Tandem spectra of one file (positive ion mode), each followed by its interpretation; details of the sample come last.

add_spectrum(Title=1, ChargeState="1+", ParentMz=472.1819, ions=[(111.0443, 213, "C6H7O2+"), (127.0392, 246, "C6H7O3+"), (187.0603, 379, "C8H11O5+"), (201.0913, 211, "C13H13O2+"), (241.1226, 229, "C16H17O2+"), (243.1025, 233, "C15H15O3+"), (269.1178, 210), (285.1129, 314), (299.0919, 206), (299.1283, 237, "C18H19O4+"), (303.1235, 225, "C17H19O5+"), (313.1076, 295, "C18H17O5+"), (313.1441, 219, "C19H21O4+"), (317.1389, 210, "C18H21O5+"), (327.1230, 356, "C19H19O5+"), (329.1389, 211, "C19H21O5+"), (331.1184, 365, "C18H19O6+"), (345.1342, 468, "C19H21O6+"), (349.1294, 208, "C18H21O7+"), (355.1177, 301, "C20H19O6+"), (355.1549, 268), (359.1130, 365, "C19H19O7+"), (363.1464, 272), (373.1285, 636, "C20H21O7+ (CH9NO4 lost)"), (373.1667, 364), (377.1222, 319, "C19H21O8+ (C2H9NO3 lost)"), (383.1527, 216), (391.1398, 794, "C20H23O8+ (CH7NO3 lost)"), (401.1228, 350, "C21H21O8+ (H9NO3 lost)"), (401.1608, 400), (409.1527, 425), (419.1341, 875, "C21H23O9+ (2 H2O + NH3 lost)"), (419.1754, 333), (437.1398, 999), (437.1898, 239), (455.1552, 420, "C21H27O11+ (NH3 lost)")])
Likely formula C21H26O11 ([M+NH4]+, ion C21H30NO11+). Estimated probability 0.96. Eluted at 258 s.

add_spectrum(Title=2, ParentMz=446.2964, ions=[(87.0443, 119, "C4H7O2+"), (89.0599, 999, "C4H9O2+"), (95.0492, 58, "C6H7O+"), (109.0650, 63, "C7H9O+"), (133.0861, 723, "C6H13O3+"), (177.1123, 215, "C8H17O4+"), (217.0864, 54, "C13H13O3+"), (231.1019, 60, "C14H15O3+"), (259.0964, 70), (273.1124, 64), (287.0916, 69), (287.1279, 74), (301.1073, 70), (301.1437, 55), (305.1020, 83), (315.1229, 65), (319.1178, 104), (319.1542, 55), (323.1128, 56), (329.1017, 55), (329.1387, 90), (333.0967, 65), (333.1335, 85), (337.1284, 62), (347.1118, 120), (347.1496, 128), (351.1074, 82), (365.1230, 164), (365.1606, 98), (375.1444, 117), (383.1314, 108), (393.1164, 143), (393.1556, 167), (411.1282, 169), (411.1673, 121), (429.2686, 94, "C19H41O10+ (NH3 lost)")])
Likely formula C19H40O10 ([M+NH4]+, ion C19H44NO10+). Class: Organooxygen compounds. A better scan would help confirm this. Estimated probability 0.79. Eluted at 259 s.
Candidates for C19H40O10 [M+NH4]+, with the chance of each: 0.37 nonaethylene glycol monomethyl ether, COCCOCCOCCOCCOCCOCCOCCOCCOCCO; 0.63 other

add_spectrum(Title=3, ParentMz=416.2495, ions=[(89.0598, 441, "C4H9O2+"), (117.0547, 999, "C5H9O3+"), (133.0860, 284, "C6H13O3+"), (161.0809, 105, "C7H13O4+"), (177.1122, 74, "C8H17O4+"), (215.1069, 61, "C14H15O2+"), (231.1017, 62), (243.1021, 66), (257.1170, 72), (261.1121, 60), (271.0970, 59), (271.1327, 70), (275.0915, 73), (275.1276, 60), (285.1122, 56), (289.1071, 101), (289.1431, 69), (299.1278, 87), (303.0862, 61), (303.1227, 91), (307.1174, 83), (317.1016, 105), (317.1381, 145), (321.0965, 71), (321.1332, 80), (335.1119, 184), (335.1490, 140), (345.1332, 113), (353.1225, 126), (353.1600, 60), (363.1063, 147), (363.1440, 213), (381.1169, 245), (381.1553, 199), (399.1274, 92), (399.2216, 70, "C17H35O10+ (NH3 lost)")])
Likely formula C17H34O10 ([M+NH4]+, ion C17H38NO10+). A better scan would help confirm this. Estimated probability 0.90. Eluted at 260 s.
Candidates for C17H34O10 [M+NH4]+, with the chance of each: 0.17 COC(=O)COCCOCCOCCOCCOCCOCCOCCO; 0.08 O=COCCOCCOCCOCCOCCOCCOCCOCCO (in silico); 0.04 O=C(O)CCOCCOCCOCCOCCOCCOCCOCCO; 0.71 other

add_spectrum(Title=4, ChargeState="1+", ParentMz=472.1819, ions=[(95.0492, 201, "C6H7O+"), (109.0650, 207, "C7H9O+"), (111.0442, 226, "C6H7O2+"), (201.0913, 196, "C13H13O2+"), (229.1223, 222, "C15H17O2+"), (243.1018, 223, "C15H15O3+"), (257.1172, 246, "C16H17O3+"), (271.0973, 223), (285.1126, 282), (299.1282, 263, "C18H19O4+"), (313.1073, 276, "C18H17O5+"), (313.1439, 220, "C19H21O4+"), (327.1228, 312, "C19H19O5+"), (329.1389, 220, "C19H21O5+"), (331.1178, 344, "C18H19O6+"), (341.1388, 201, "C20H21O5+"), (345.1339, 387, "C19H21O6+"), (355.1174, 281, "C20H19O6+"), (355.1551, 303), (359.1128, 346, "C19H19O7+"), (359.1501, 208, "C20H23O6+"), (363.1449, 208, "C19H23O7+"), (373.1280, 599, "C20H21O7+ (CH9NO4 lost)"), (373.1663, 374), (377.1238, 336, "C19H21O8+ (C2H9NO3 lost)"), (391.1390, 700, "C20H23O8+ (CH7NO3 lost)"), (391.1776, 212), (401.1219, 354, "C21H21O8+ (H9NO3 lost)"), (401.1609, 396), (405.1161, 240), (409.1504, 436, "C20H25O9+ (CH5NO2 lost)"), (419.1338, 751, "C21H23O9+ (2 H2O + NH3 lost)"), (419.1746, 376), (437.1402, 999), (455.1531, 375), (455.3491, 410)])
Likely formula C21H26O11 ([M+NH4]+, ion C21H30NO11+). Estimated probability 0.95. Eluted at 265 s.

add_spectrum(Title=5, ChargeState="1+", ParentMz=485.3701, ions=[(83.0858, 23, "C6H11+"), (100.1122, 377, "C6H14N+"), (111.0442, 26, "C6H7O2+"), (114.0915, 58, "C6H12NO+"), (117.1387, 17, "C6H17N2+"), (128.0708, 32, "C6H10NO2+"), (182.1542, 57, "C11H20NO+"), (209.1652, 166, "C12H21N2O+"), (210.1492, 301, "C12H20NO2+"), (226.1915, 18, "C12H24N3O+"), (227.1757, 62, "C12H23N2O2+"), (228.1599, 43, "C12H22NO3+"), (242.1756, 51, "C13H24NO3+"), (259.2021, 60, "C13H27N2O3+"), (326.2804, 17, "C18H36N3O2+"), (337.2123, 33), (343.3070, 24, "C18H39N4O2+"), (450.1340, 19), (453.3439, 44, "C24H45N4O4+ (CH4O lost)"), (467.3664, 32), (485.3711, 999, "precursor")])
Likely formula C25H48N4O5 ([M+H]+, ion C25H49N4O5+). Estimated probability 0.83. Eluted at 266 s.

add_spectrum(Title=6, ChargeState="1+", ParentMz=373.2336, ions=[(100.1122, 166, "C6H14N+"), (111.0442, 79, "C6H7O2+"), (114.0915, 137, "C6H12NO+"), (128.0707, 128, "C6H10NO2+"), (140.0707, 59, "C7H10NO2+"), (182.1541, 294, "C11H20NO+"), (210.1491, 999, "C12H20NO2+"), (227.1756, 67, "C12H23N2O2+"), (228.1598, 427, "C12H22NO3+"), (245.1861, 61, "C12H25N2O3+"), (337.2125, 294, "C18H29N2O4+ (2 H2O lost)"), (338.1305, 47), (355.2233, 266, "C18H31N2O5+ (H2O lost)"), (373.2303, 88, "precursor")])
[M+H]+ of C18H32N2O6; a weak lead is O=C(O)CCCCC(=O)NCCCCCCNC(=O)CCCCC(=O)O or something close to it. Class: Carboxylic acids and derivatives. Estimated probability 0.51. Eluted at 267 s.
Candidates for C18H32N2O6 [M+H]+, with the chance of each: 0.25 O=C(O)CCCCC(=O)NCCCCCCNC(=O)CCCCC(=O)O; 0.75 other

add_spectrum(Title=7, ParentMz=400.1970, ions=[(99.0442, 365, "C5H7O2+"), (114.0914, 733), (117.0547, 179, "C5H9O3+"), (215.1071, 188, "C14H15O2+"), (227.1074, 200), (228.1597, 229, "C12H22NO3+"), (229.1224, 190), (231.1017, 217), (241.1229, 173, "C16H17O2+"), (245.1176, 202), (259.0967, 244), (259.1331, 189, "C16H19O3+"), (273.1124, 337, "C16H17O4+"), (273.1484, 174, "C17H21O3+"), (275.1279, 182, "C16H19O4+"), (277.1073, 172), (283.1331, 200, "C18H19O3+"), (287.0917, 185, "C16H15O5+"), (287.1279, 184, "C17H19O4+"), (291.1228, 252, "C16H19O5+"), (301.1074, 363, "C17H17O5+ (C2H13NO3 lost)"), (301.1436, 410, "C18H21O4+ (CH9NO4 lost)"), (305.1023, 279, "C16H17O6+ (C3H13NO2 lost)"), (305.1387, 205, "C17H21O5+ (C2H9NO3 lost)"), (319.1179, 636, "C17H19O6+ (C2H11NO2 lost)"), (319.1543, 400, "C18H23O5+ (CH7NO3 lost)"), (323.1128, 194, "C16H19O7+ (C3H11NO lost)"), (329.1016, 184), (329.1386, 318, "C19H21O5+ (H9NO3 lost)"), (337.1283, 595, "C17H21O7+ (C2H9NO lost)"), (347.1122, 574), (347.1497, 657, "C19H23O6+ (2 H2O + NH3 lost)"), (365.1232, 999), (365.1609, 600, "C19H25O7+ (H2O + NH3 lost)"), (383.1339, 597), (383.1721, 257)])
Composition C19H30NO8+; not identified further. Estimated probability 0.99. Eluted at 268 s.

add_spectrum(Title=8, ChargeState="1+", ParentMz=470.2023, ions=[(100.1123, 177), (209.1651, 185), (210.1492, 155, "C12H20NO2+"), (227.1077, 148, "C15H15O2+"), (241.1234, 131, "C16H17O2+"), (253.1230, 131, "C17H17O2+"), (269.1174, 147), (283.1332, 186), (297.1126, 150), (311.1280, 204, "C19H19O4+"), (315.1230, 158), (325.1440, 199, "C20H21O4+"), (329.1390, 205, "C19H21O5+"), (339.1233, 164, "C20H19O5+"), (343.1172, 182, "C19H19O6+"), (343.1545, 264, "C20H23O5+"), (353.1385, 223, "C21H21O5+"), (357.1338, 195, "C20H21O6+"), (361.1284, 148, "C19H21O7+"), (371.1117, 156, "C20H19O7+ (C2H13NO3 lost)"), (371.1493, 434, "C21H23O6+ (CH9NO4 lost)"), (375.1073, 146, "C19H19O8+ (C3H13NO2 lost)"), (375.1451, 219, "C20H23O7+ (C2H9NO3 lost)"), (389.1220, 292, "C20H21O8+ (C2H11NO2 lost)"), (389.1605, 406, "C21H25O7+ (CH7NO3 lost)"), (399.1431, 284, "C22H23O7+ (H9NO3 lost)"), (407.1260, 240), (407.1726, 161), (417.1159, 164), (417.1552, 634, "C22H25O8+ (2 H2O + NH3 lost)"), (435.1227, 299), (435.1736, 648), (435.3314, 229), (453.1351, 182), (453.1888, 239), (453.3440, 999)])
Likely formula C22H28O10 ([M+NH4]+, ion C22H32NO10+). Estimated probability 0.90. Eluted at 274 s.

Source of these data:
Source given for the study: environmental samples
Acquired on: Q Exactive
Preparation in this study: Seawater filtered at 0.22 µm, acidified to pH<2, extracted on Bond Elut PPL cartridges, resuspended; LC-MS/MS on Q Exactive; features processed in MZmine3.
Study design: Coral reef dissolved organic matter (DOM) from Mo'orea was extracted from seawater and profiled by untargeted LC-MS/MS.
Material: seawater DOM (PPL extract)
Setting: coral reef, Mo'orea
Method: Q Exactive LC-MS/MS, PPL extract
Data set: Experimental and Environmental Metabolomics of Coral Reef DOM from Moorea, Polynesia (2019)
